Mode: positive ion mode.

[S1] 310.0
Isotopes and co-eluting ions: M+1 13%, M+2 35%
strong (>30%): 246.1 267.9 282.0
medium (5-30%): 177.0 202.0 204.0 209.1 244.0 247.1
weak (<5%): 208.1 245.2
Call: Reads as inorganic or metal-containing ion. This scan alone may not settle the call. RT 56.1 min. CE 35.

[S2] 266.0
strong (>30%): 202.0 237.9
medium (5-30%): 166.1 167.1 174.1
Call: Reads as inorganic or metal-containing ion. This scan alone may not settle the call. RT 56.2 min. CE 35.

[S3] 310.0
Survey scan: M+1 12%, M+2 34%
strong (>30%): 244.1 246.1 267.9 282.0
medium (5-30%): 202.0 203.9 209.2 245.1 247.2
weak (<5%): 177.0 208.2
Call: Reads as inorganic or metal-containing ion. This scan alone may not settle the call. RT 56.2 min. CE 35.

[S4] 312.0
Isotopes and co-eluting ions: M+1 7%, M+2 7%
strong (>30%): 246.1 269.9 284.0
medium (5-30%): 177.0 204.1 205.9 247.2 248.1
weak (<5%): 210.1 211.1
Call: Reads as inorganic or metal-containing ion. RT 56.2 min. CE 35.

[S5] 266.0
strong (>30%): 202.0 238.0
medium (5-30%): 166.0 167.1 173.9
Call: Reads as inorganic or metal-containing ion. This scan alone may not settle the call. RT 56.2 min. CE 35.

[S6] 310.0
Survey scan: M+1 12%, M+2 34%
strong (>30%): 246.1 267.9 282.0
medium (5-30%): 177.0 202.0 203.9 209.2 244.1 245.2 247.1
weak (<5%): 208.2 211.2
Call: Reads as inorganic or metal-containing ion. This scan alone may not settle the call. RT 56.2 min. CE 35.

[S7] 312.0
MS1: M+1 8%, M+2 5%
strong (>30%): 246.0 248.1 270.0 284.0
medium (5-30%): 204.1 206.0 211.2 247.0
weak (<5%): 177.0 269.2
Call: Reads as inorganic or metal-containing ion. This scan alone may not settle the call. RT 56.2 min. CE 35.

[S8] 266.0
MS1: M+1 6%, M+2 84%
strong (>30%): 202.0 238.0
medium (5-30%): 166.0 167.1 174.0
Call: Reads as inorganic or metal-containing ion. This scan alone may not settle the call. RT 56.2 min. CE 35.

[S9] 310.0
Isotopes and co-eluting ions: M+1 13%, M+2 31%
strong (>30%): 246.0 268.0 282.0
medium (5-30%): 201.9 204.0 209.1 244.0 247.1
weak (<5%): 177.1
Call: Reads as inorganic or metal-containing ion. This scan alone may not settle the call. RT 56.2 min. CE 35.

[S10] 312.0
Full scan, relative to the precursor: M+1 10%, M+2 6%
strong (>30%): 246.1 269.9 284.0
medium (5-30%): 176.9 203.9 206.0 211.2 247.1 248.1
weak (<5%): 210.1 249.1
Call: Reads as inorganic or metal-containing ion. This scan alone may not settle the call. RT 56.2 min. CE 35.

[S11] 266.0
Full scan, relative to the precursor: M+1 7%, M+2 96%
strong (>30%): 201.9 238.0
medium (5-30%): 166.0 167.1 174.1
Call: Reads as inorganic or metal-containing ion. This scan alone may not settle the call. RT 56.2 min. CE 35.

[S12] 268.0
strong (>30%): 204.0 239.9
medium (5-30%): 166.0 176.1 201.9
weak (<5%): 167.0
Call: Reads as inorganic or metal-containing ion. This scan alone may not settle the call. RT 56.2 min. CE 35.

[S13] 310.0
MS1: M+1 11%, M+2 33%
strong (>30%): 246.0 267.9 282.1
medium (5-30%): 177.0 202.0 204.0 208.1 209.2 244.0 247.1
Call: Reads as inorganic or metal-containing ion. This scan alone may not settle the call. RT 56.2 min. CE 35.

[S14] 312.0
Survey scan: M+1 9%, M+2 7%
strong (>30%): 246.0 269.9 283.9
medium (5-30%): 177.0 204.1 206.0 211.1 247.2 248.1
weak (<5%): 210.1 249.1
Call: Reads as inorganic or metal-containing ion. This scan alone may not settle the call. RT 56.3 min. CE 35.

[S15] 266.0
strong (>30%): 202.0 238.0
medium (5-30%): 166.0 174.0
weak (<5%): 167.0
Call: Reads as inorganic or metal-containing ion. This scan alone may not settle the call. RT 56.3 min. CE 35.

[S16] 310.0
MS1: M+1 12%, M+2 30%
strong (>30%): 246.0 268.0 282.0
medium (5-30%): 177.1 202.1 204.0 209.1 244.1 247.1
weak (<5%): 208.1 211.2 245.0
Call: Reads as inorganic or metal-containing ion. This scan alone may not settle the call. RT 56.3 min. CE 35.

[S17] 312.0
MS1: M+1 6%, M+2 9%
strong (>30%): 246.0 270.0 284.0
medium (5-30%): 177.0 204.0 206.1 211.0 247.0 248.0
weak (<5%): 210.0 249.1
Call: Reads as inorganic or metal-containing ion. This scan alone may not settle the call. RT 56.3 min. CE 35.

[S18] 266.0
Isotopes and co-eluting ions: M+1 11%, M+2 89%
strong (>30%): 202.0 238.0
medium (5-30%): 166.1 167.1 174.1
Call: Reads as inorganic or metal-containing ion. RT 56.3 min. CE 35.

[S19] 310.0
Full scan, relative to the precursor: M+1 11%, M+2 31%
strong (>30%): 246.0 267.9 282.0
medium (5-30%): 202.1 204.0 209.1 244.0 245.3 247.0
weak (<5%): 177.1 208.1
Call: Reads as inorganic or metal-containing ion. This scan alone may not settle the call. RT 56.3 min. CE 35.

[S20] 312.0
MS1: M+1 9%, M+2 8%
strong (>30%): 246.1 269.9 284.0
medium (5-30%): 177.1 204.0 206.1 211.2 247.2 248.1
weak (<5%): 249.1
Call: Reads as inorganic or metal-containing ion. This scan alone may not settle the call. RT 56.3 min. CE 35.

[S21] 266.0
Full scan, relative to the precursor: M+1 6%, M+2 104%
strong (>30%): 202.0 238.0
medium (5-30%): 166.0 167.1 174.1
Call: Reads as inorganic or metal-containing ion. This scan alone may not settle the call. RT 56.3 min. CE 35.

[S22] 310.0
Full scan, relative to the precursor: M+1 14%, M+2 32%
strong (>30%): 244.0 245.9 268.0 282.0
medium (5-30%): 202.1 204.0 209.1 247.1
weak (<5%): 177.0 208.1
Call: Reads as inorganic or metal-containing ion. This scan alone may not settle the call. RT 56.3 min. CE 35.

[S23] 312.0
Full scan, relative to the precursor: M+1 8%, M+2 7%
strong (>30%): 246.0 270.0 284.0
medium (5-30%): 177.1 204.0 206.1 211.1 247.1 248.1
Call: Reads as inorganic or metal-containing ion. This scan alone may not settle the call. RT 56.3 min. CE 35.

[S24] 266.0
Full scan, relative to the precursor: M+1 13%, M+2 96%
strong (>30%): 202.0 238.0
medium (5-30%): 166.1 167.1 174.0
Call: Reads as inorganic or metal-containing ion. This scan alone may not settle the call. RT 56.3 min. CE 35.

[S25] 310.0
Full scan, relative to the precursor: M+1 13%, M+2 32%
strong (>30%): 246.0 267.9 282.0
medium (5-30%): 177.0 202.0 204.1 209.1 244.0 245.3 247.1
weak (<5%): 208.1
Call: Reads as inorganic or metal-containing ion. This scan alone may not settle the call. RT 56.4 min. CE 35.

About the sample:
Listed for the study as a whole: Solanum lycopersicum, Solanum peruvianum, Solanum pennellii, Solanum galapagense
MS platform: LTQ-FT (Thermo Fisher Scientific)
Run details: tissue: fruit; organism: Solanum lycopersicum; cultivar: Furikoma
Title: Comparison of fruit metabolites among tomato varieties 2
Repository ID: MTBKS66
